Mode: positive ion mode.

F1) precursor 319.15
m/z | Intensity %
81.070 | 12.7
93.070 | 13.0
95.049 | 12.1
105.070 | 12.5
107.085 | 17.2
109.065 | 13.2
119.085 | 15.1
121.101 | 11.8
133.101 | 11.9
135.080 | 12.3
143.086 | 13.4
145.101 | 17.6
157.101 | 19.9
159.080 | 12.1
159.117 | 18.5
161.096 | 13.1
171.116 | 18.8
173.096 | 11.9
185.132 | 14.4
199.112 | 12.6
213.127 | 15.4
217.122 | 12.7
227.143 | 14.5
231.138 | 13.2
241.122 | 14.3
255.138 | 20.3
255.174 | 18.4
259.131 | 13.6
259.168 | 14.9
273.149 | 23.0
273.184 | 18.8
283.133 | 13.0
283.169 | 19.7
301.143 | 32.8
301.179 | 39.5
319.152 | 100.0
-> Low-mass fragments fit 159.117 C12H15+, 157.101 C12H13+, 143.086 C11H11+, 135.080 C9H11O+, 121.101 C9H13+, 119.085 C9H11+, 109.065 C7H9O+, 107.085 C8H11+, 105.070 C8H9+, 95.049 C6H7O+, 93.070 C7H9+, 81.070 C6H9+. Retention 7.3 min.

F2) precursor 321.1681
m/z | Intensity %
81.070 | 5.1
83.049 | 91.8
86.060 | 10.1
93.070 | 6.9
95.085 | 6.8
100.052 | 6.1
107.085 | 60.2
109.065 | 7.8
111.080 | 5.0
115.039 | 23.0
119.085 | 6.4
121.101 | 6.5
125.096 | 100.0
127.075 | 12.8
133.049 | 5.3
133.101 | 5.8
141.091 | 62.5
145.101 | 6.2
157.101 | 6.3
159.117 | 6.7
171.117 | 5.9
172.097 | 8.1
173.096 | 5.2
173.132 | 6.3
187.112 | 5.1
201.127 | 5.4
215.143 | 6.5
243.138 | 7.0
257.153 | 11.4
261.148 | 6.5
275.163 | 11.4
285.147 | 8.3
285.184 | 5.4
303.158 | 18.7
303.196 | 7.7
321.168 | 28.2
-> Low-mass fragments fit 173.132 C13H17+, 172.097 C8H14NO3+, 171.117 C13H15+, 159.117 C12H15+, 157.101 C12H13+, 141.091 C8H13O2+, 127.075 C7H11O2+, 125.096 C8H13O+, 121.101 C9H13+, 119.085 C9H11+, 115.039 C5H7O3+, 111.080 C7H11O+, 109.065 C7H9O+, 107.085 C8H11+, 95.085 C7H11+, 93.070 C7H9+, 86.060 C4H8NO+, 83.049 C5H7O+, 81.070 C6H9+. Retention 7.4 min.

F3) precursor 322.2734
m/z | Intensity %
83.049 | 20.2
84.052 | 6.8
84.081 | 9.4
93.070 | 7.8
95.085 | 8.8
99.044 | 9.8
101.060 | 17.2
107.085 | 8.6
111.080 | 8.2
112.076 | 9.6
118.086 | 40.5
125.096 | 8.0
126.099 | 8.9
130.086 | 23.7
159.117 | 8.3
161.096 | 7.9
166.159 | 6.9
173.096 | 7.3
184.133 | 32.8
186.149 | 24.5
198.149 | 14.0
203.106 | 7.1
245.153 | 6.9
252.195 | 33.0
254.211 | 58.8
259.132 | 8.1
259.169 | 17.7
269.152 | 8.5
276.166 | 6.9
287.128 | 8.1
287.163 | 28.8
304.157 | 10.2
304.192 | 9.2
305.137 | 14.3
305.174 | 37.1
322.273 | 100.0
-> Low-mass fragments fit 166.159 C11H20N+, 130.086 C6H12NO2+, 125.096 C8H13O+, 118.086 C5H12NO2+, 112.076 C6H10NO+, 111.080 C7H11O+, 107.085 C8H11+, 101.060 C5H9O2+, 99.044 C5H7O2+, 95.085 C7H11+, 93.070 C7H9+, 84.081 C5H10N+, 83.049 C5H7O+. Retention 7.3 min.

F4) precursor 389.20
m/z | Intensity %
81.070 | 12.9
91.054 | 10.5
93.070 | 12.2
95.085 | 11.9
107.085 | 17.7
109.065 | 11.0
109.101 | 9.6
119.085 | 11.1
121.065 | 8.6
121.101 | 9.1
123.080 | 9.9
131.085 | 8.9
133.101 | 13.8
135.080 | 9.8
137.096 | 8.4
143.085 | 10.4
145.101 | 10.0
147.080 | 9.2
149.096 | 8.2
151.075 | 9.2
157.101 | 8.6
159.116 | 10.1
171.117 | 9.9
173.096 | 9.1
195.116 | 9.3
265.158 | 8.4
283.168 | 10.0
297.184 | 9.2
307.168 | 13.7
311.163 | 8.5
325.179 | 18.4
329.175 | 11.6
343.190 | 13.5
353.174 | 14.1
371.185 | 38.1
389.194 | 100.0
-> Low-mass fragments fit 171.117 C13H15+, 159.116 C12H15+, 157.101 C12H13+, 149.096 C10H13O+, 143.085 C11H11+, 135.080 C9H11O+, 131.085 C10H11+, 123.080 C8H11O+, 121.101 C9H13+, 121.065 C8H9O+, 119.085 C9H11+, 109.101 C8H13+, 109.065 C7H9O+, 107.085 C8H11+, 95.085 C7H11+, 93.070 C7H9+, 91.054 C7H7+, 81.070 C6H9+. Retention 7.4 min.

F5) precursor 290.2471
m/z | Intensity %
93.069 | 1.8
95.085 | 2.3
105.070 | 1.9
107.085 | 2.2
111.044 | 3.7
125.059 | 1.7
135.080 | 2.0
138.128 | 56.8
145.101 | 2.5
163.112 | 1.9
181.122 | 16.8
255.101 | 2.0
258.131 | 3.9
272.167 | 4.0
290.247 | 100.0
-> Low-mass fragments fit 138.128 C9H16N+. Retention 7.3 min.

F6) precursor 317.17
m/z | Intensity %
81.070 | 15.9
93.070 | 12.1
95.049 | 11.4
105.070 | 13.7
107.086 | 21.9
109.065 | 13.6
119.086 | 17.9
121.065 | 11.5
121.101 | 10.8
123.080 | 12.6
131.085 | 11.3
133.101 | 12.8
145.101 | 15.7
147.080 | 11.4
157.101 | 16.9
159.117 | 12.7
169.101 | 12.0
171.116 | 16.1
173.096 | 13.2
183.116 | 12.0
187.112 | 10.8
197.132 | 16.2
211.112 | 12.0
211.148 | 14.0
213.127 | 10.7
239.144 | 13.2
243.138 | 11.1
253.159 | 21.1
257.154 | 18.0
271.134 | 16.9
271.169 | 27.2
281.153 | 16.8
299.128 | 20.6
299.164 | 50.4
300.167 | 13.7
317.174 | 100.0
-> Low-mass fragments fit 159.117 C12H15+, 123.080 C8H11O+, 121.101 C9H13+, 121.065 C8H9O+, 119.086 C9H11+, 109.065 C7H9O+, 107.086 C8H11+, 105.070 C8H9+, 95.049 C6H7O+, 93.070 C7H9+, 81.070 C6H9+. Retention 7.4 min.

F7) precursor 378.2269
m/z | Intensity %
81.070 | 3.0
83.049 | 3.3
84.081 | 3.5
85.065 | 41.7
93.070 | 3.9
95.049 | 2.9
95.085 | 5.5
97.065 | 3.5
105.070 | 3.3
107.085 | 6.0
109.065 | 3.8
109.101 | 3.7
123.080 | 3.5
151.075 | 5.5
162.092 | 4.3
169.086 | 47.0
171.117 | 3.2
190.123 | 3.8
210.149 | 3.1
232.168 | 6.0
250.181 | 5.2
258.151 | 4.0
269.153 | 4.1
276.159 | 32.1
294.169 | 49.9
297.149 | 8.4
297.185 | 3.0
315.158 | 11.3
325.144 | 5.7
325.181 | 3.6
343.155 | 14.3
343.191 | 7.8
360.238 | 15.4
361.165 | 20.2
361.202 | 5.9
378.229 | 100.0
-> Low-mass fragments fit 171.117 C13H15+, 123.080 C8H11O+, 109.101 C8H13+, 109.065 C7H9O+, 107.085 C8H11+, 105.070 C8H9+, 97.065 C6H9O+, 95.085 C7H11+, 95.049 C6H7O+, 93.070 C7H9+, 85.065 C5H9O+, 84.081 C5H10N+, 83.049 C5H7O+, 81.070 C6H9+. Retention 7.3 min.

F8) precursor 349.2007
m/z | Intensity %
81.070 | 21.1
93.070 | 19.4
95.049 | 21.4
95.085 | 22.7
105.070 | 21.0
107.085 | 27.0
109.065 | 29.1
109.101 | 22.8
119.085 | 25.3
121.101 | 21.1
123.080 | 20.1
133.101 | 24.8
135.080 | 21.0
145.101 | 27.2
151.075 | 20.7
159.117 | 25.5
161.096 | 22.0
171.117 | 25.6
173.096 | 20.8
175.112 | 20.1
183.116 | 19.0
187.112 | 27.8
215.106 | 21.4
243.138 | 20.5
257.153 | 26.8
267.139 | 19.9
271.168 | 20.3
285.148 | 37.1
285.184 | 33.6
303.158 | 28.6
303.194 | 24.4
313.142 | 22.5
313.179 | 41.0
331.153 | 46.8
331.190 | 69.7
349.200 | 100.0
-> Low-mass fragments fit 171.117 C13H15+, 159.117 C12H15+, 135.080 C9H11O+, 123.080 C8H11O+, 121.101 C9H13+, 119.085 C9H11+, 109.101 C8H13+, 109.065 C7H9O+, 107.085 C8H11+, 105.070 C8H9+, 95.085 C7H11+, 95.049 C6H7O+, 93.070 C7H9+, 81.070 C6H9+. Retention 7.4 min.
